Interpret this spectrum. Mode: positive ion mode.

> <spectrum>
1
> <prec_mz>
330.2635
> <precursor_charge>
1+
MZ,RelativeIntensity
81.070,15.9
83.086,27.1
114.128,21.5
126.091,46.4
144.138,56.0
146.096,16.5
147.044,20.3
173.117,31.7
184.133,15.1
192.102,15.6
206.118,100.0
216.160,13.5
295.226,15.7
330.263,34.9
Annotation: Composition C18H36NO4+; not identified further. It comes off at 241 s.
Peak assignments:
  81.070: C6H9+
  83.086: C6H11+
  173.117: C9H17O3+
  184.133: C10H18NO2+
  216.160: C11H22NO3+
  295.226: C18H31O3+ (loss of H2O + NH3)
  330.263: precursor

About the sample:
Sample origin: Homo sapiens
Mass spectrometer: Q Exactive
Sample: method: C18 RP UHPLC positive, Q Exactive; material: stool; treatment: stored in buffer
Project: Neurogerm Core buffer-stored samples.
Repository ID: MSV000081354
